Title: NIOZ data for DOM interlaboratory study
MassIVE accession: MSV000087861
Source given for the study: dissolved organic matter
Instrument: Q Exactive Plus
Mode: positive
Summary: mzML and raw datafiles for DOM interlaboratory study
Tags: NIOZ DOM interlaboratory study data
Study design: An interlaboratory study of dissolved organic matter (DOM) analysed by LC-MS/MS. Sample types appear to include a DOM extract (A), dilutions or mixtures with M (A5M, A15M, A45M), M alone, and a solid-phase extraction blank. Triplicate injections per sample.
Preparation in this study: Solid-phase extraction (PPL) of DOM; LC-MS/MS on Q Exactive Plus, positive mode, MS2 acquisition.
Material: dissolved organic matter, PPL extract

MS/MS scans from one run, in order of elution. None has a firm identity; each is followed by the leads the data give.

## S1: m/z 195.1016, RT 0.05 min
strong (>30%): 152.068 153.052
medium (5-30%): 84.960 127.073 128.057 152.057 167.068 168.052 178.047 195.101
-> Best ion formula, uncertain: C11H15O3+.

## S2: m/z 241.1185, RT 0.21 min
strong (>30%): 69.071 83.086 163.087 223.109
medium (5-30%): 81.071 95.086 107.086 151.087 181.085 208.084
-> Best ion formula, uncertain: C11H17N2O4+. Confidence 0.65.
Annotated peaks: 223.109 C11H15N2O3+ (H2O lost); 208.084 C10H12N2O3+•; 163.087 C9H11N2O+ (C2H6O3 lost); 151.087 C8H11N2O+ (C3H6O3 lost); 107.086 C8H11+; 95.086 C7H11+; 83.086 C6H11+; 81.071 C6H9+; 69.071 C5H9+

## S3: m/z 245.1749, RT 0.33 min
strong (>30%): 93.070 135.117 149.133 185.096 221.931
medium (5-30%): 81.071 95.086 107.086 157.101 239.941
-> Ion C13H25O4+, likely [M+H]+ of C13H24O4; structure open. Confidence 0.79.
Annotated peaks: 157.101 C12H13+ (CH12O4 lost); 149.133 C11H17+ (C2H8O4 lost); 135.117 C10H15+; 107.086 C8H11+; 95.086 C7H11+; 93.070 C7H9+; 81.071 C6H9+
Ranked candidates for C13H24O4 [M+H]+: 12-methoxy-12-oxododecanoic acid, COC(=O)CCCCCCCCCCC(=O)O, p=12%; Brassylic acid, O=C(O)CCCCCCCCCCCC(=O)O, p=10%; something else, p=78%

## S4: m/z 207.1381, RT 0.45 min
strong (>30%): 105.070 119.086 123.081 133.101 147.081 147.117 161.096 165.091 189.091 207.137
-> Ion C13H19O2+, likely [M+H]+ of C13H18O2; structure open. Confidence 0.75.
Annotated peaks: 207.137 C13H19O2+ precursor; 165.091 C10H13O2+ (C3H6 lost); 161.096 C11H13O+ (C2H6O lost); 147.117 C11H15+ (C2H4O2 lost); 147.081 C10H11O+ (C3H8O lost); 133.101 C10H13+ (C3H6O2 lost); 123.081 C8H11O+ (C5H8O lost); 119.086 C9H11+ (C4H8O2 lost); 105.070 C8H9+
Ranked candidates for C13H18O2 [M+H]+: 4-Oxo-b-ionone, CC(=O)C=CC1=C(C)C(=O)CCC1(C)C, p=7%; CC1=CCC2(O1)C(C)=CC(=O)CC2(C)C, p=6%; 3,5,5-trimethyl-4-[(E)-3-oxobut-1-enyl]cyclohex-3-en-1-one, CC(=O)C=CC1=C(C)CC(=O)CC1(C)C, p=5%; something else, p=82%

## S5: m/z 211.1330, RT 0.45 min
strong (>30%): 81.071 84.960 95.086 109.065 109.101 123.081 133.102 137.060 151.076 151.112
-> Ion C12H19O3+, likely [M+H]+ of C12H18O3; structure open. Confidence 0.75.
Annotated peaks: 151.112 C10H15O+ (C2H4O2 lost); 151.076 C9H11O2+ (C3H8O lost); 137.060 C8H9O2+ (C4H10O lost); 133.102 C10H13+ (C2H6O3 lost); 123.081 C8H11O+ (C4H8O2 lost); 109.101 C8H13+; 109.065 C7H9O+; 95.086 C7H11+; 81.071 C6H9+

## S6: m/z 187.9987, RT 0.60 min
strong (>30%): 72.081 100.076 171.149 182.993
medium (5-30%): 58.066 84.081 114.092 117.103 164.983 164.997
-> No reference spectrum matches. No formula scored well.

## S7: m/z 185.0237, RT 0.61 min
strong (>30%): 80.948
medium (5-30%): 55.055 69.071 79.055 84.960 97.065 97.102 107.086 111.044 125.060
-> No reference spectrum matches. No formula scored well. Low-mass fragments fit 111.044 C6H7O2+.

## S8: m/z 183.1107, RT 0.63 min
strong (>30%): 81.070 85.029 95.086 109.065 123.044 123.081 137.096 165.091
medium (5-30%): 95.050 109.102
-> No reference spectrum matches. No formula scored well.

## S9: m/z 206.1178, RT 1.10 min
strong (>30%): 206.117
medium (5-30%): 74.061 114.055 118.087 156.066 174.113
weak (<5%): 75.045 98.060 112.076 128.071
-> Best ion formula, uncertain: C12H16NO2+. Confidence 0.79.
Annotated peaks: 206.117 C12H16NO2+ precursor; 128.071 C6H10NO2+ (C6H6 lost); 118.087 C5H12NO2+ (C7H4 lost); 114.055 C5H8NO2+ (C7H8 lost); 112.076 C6H10NO+ (C6H6O lost); 98.060 C5H8NO+; 75.045 C3H7O2+; 74.061 C3H8NO+

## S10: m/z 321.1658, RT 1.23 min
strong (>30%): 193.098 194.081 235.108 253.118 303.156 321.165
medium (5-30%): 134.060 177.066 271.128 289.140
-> Ion C13H25N2O7+, likely [M+H]+ of C13H24N2O7; structure open. Confidence 0.89.
Annotated peaks: 321.165 C13H25N2O7+ precursor; 303.156 C13H23N2O6+ (H2O lost); 289.140 C12H21N2O6+ (CH4O lost); 253.118 C12H17N2O4+ (CH8O3 lost); 235.108 C12H15N2O3+ (CH10O4 lost); 194.081 C10H12NO3+; 193.098 C10H13N2O2+; 134.060 C8H8NO+

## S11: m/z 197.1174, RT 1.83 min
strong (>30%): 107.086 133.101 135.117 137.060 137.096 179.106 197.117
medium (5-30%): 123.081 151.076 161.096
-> [M+H]+ of C11H16O3; probably Loliolide, CC1(C)CC(O)CC2(C)OC(=O)C=C12 or a near isomer. Likely class: Benzofurans. Confidence 0.77.
Annotated peaks: 197.117 C11H17O3+ precursor; 179.106 C11H15O2+ (H2O lost); 161.096 C11H13O+ (2 H2O lost); 151.076 C9H11O2+ (C2H6O lost); 137.096 C9H13O+ (C2H4O2 lost); 137.060 C8H9O2+ (C3H8O lost); 135.117 C10H15+ (CH2O3 lost); 133.101 C10H13+ (CH2O2 + H2O lost); 123.081 C8H11O+ (C3H6O2 lost); 107.086 C8H11+ (C3H6O3 lost)
Ranked candidates for C11H16O3 [M+H]+: Loliolide, CC1(C)CC(O)CC2(C)OC(=O)C=C12, p=40%; something else, p=60%

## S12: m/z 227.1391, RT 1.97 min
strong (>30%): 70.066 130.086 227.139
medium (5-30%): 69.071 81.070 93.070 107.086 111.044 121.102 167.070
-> Best ion formula, uncertain: C11H19N2O3+. This spectrum alone may not be enough to confirm it. Confidence 0.84.
Annotated peaks: 227.139 C11H19N2O3+ precursor; 167.070 C9H11O3+ (C2H8N2 lost); 130.086 C6H12NO2+ (C5H7NO lost); 121.102 C9H13+; 111.044 C6H7O2+; 107.086 C8H11+; 93.070 C7H9+; 81.070 C6H9+; 70.066 C4H8N+; 69.071 C5H9+

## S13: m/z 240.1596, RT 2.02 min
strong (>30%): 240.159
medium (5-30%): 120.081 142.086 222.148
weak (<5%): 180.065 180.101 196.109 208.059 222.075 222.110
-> Best ion formula, uncertain: C13H22NO3+. This spectrum alone may not be enough to confirm it. Confidence 0.81.
Annotated peaks: 240.159 C13H22NO3+ precursor; 142.086 C7H12NO2+ (C6H10O lost); 120.081 C8H10N+

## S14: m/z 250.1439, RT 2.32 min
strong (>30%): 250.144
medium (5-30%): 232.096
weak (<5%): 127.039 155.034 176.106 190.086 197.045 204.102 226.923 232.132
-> Best ion formula, uncertain: C14H20NO3+.

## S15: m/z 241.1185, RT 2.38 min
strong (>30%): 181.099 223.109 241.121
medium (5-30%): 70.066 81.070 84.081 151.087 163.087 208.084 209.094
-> Best ion formula, uncertain: C11H17N2O4+. Another ion of the same compound would help confirm this. Confidence 0.78.
Annotated peaks: 241.121 C11H17N2O4+ precursor; 223.109 C11H15N2O3+ (H2O lost); 208.084 C10H12N2O3+•; 181.099 C9H13N2O2+ (C2H4O2 lost); 163.087 C9H11N2O+ (C2H6O3 lost); 151.087 C8H11N2O+ (C3H6O3 lost); 84.081 C5H10N+; 81.070 C6H9+; 70.066 C4H8N+

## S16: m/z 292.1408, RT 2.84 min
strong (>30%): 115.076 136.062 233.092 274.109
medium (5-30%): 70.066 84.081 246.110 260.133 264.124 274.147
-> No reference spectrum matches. Candidate ion formulas, none certain: C13H18N5O3+ 0.58. The first would be C13H17N5O3 as [M+H]+. Assuming C13H18N5O3+: fragment formulas: 233.092 C12H13N2O3+, 136.062 C5H6N5+, 115.076 C6H11O2+, 84.081 C5H10N+, 70.066 C4H8N+.

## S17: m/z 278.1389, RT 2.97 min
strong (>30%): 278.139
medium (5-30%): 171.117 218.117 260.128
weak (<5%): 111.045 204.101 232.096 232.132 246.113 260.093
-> Composition C15H20NO4+; not identified further. Confidence 0.97.
Annotated peaks: 278.139 C15H20NO4+ precursor; 260.128 C15H18NO3+ (H2O lost); 246.113 C14H16NO3+ (CH4O lost); 171.117 C13H15+; 111.045 C6H7O2+

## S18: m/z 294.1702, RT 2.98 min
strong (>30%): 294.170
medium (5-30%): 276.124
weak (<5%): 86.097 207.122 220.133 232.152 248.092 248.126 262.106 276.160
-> Best ion formula, uncertain: C16H24NO4+.

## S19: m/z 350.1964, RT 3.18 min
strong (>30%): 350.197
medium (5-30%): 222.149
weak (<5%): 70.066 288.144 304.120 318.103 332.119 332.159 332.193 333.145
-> Best ion formula, uncertain: C19H28NO5+. Confidence 0.60.
Annotated peaks: 350.197 C19H28NO5+ precursor; 222.149 C13H20NO2+; 70.066 C4H8N+

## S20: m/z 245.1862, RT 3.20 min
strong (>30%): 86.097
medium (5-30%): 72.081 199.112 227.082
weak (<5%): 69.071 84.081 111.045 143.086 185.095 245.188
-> Ion C12H25N2O3+, likely [M+H]+ of C12H24N2O3; structure open. Likely class: Carboxylic acids and derivatives. Confidence 0.92.
Annotated peaks: 245.188 C12H25N2O3+ precursor; 111.045 C6H7O2+; 86.097 C5H12N+; 84.081 C5H10N+; 72.081 C4H10N+; 69.071 C5H9+
Ranked candidates for C12H24N2O3 [M+H]+: Leucylleucine, CC(C)CC(N)C(=O)NC(CC(C)C)C(=O)O, p=30%; H-Leu-Ile-OH, CCC(C)C(NC(=O)C(N)CC(C)C)C(=O)O, p=4%; H-Ile-Leu-OH, CCC(C)C(N)C(=O)NC(CC(C)C)C(=O)O, p=3%; something else, p=63%

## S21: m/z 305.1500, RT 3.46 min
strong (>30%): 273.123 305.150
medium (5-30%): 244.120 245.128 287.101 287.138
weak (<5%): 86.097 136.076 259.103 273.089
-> Ion C16H21N2O4+, likely [M+H]+ of C16H20N2O4; structure open. Confidence 0.84.
Annotated peaks: 305.150 C16H21N2O4+ precursor; 273.123 C15H17N2O3+ (CH4O lost); 136.076 C8H10NO+; 86.097 C5H12N+
Ranked candidates for C16H20N2O4 [M+H]+: Tomaymycin, CC=C1CC2C(OC)Nc3cc(O)c(OC)cc3C(=O)N2C1, p=27%; something else, p=73%

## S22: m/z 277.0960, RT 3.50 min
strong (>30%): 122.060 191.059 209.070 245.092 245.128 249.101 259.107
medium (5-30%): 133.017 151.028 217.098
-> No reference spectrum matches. No formula scored well. Losses from the precursor: CO to 249.101. Low-mass fragments fit 122.060 C7H8NO+.

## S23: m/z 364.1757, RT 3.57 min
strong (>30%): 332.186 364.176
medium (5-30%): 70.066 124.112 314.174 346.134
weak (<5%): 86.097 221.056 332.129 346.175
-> Best ion formula, uncertain: C19H26NO6+.

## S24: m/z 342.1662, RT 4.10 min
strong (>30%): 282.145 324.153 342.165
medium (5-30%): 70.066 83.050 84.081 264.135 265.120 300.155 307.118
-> Ion C15H24N3O6+, likely [M+H]+ of C15H23N3O6; structure open. Likely class: Carboxylic acids and derivatives. Confidence 0.90.
Annotated peaks: 342.165 C15H24N3O6+ precursor; 282.145 C13H20N3O4+ (C2H4O2 lost); 264.135 C13H18N3O3+ (C2H6O3 lost); 84.081 C5H10N+; 83.050 C5H7O+; 70.066 C4H8N+

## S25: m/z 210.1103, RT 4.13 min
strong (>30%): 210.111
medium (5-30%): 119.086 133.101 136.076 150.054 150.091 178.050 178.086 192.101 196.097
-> Composition C9H17NNaO3+; not identified further. Another ion of the same compound would help confirm this.

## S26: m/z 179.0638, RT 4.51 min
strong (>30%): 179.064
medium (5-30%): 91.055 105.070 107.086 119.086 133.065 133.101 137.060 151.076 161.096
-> Best ion formula, uncertain: C9H11N2S+. This spectrum alone may not be enough to confirm it.

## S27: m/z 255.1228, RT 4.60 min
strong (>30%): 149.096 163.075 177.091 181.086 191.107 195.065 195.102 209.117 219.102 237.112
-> Ion C13H19O5+, likely [M+H]+ of C13H18O5; structure open. Confidence 0.76.
Annotated peaks: 219.102 C13H15O3+ (2 H2O lost); 209.117 C12H17O3+ (CH2O2 lost); 195.102 C11H15O3+ (C2H4O2 lost); 191.107 C12H15O2+ (CH2O2 + H2O lost); 181.086 C10H13O3+ (C3H6O2 lost); 177.091 C11H13O2+ (C2H6O3 lost); 163.075 C10H11O2+ (C3H8O3 lost); 149.096 C10H13O+

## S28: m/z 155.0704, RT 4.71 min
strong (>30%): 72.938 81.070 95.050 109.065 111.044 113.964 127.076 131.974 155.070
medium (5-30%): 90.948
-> Ion C8H11O3+, likely [M+H]+ of C8H10O3; structure open.

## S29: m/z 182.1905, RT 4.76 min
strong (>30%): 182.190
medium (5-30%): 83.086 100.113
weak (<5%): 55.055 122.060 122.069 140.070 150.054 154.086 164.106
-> Composition C12H24N+; not identified further. A better scan would help confirm this. Confidence 0.98.
Annotated peaks: 182.190 C12H24N+ precursor; 100.113 C6H14N+ (C6H10 lost); 83.086 C6H11+ (C6H13N lost); 55.055 C4H7+

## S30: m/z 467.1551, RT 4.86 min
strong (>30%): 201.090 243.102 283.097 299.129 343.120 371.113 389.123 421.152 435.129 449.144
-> Ion C22H27O11+, likely [M+H]+ of C22H26O11; structure open. Confidence 0.84.
Annotated peaks: 435.129 C21H23O10+ (CH4O lost); 421.152 C21H25O9+ (CH2O2 lost); 389.123 C20H21O8+ (C2H6O3 lost); 371.113 C20H19O7+ (C2H8O4 lost); 299.129 C18H19O4+; 283.097 C17H15O4+; 243.102 C15H15O3+
Ranked candidates for C22H26O11 [M+H]+: CC1C(=O)OC2C(O)C34C5CC(C(C)(C)C)C36C(OC(=O)C6OCC=O)OC4(C(=O)O5)C12O, p=9%; CC(=O)OC1C2OC(=O)C(C)C2(O)C23OC4OC(=O)C(O)C45C(C(C)(C)C)CC(OC2=O)C153, p=8%; CC(=O)OC1C(=O)OC2CC3C(C)=CC(=O)C(O)C3(C)C3C4(O)OCC23C1(O)C1(CO1)C4O, p=5%; CC(=O)OC1C(=O)OC2OC34C(=O)OC5CC(C(C)(C)C)C21C53C(O)C1OC(=O)C(C)C14O, p=4%; something else, p=74%

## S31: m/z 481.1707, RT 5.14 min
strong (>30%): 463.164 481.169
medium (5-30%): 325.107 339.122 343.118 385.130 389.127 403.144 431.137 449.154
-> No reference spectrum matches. No formula scored well.

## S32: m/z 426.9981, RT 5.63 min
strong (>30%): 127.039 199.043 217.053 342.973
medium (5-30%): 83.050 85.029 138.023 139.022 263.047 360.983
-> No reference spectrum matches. No formula scored well. Low-mass fragments fit 127.039 C6H7O3+, 85.029 C4H5O2+, 83.050 C5H7O+.

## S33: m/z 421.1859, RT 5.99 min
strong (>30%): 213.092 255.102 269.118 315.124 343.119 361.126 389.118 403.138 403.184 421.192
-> Ion C22H29O8+, likely [M+H]+ of C22H28O8; structure open. Confidence 0.81.
Annotated peaks: 421.192 C22H29O8+ precursor; 343.119 C19H19O6+ (C3H10O2 lost); 315.124 C18H19O5+; 269.118 C17H17O3+; 255.102 C16H15O3+; 213.092 C14H13O2+

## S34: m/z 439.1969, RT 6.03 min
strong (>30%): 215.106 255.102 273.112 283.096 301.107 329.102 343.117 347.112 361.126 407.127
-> Composition C22H31O9+; not identified further. Another ion of the same compound would help confirm this.
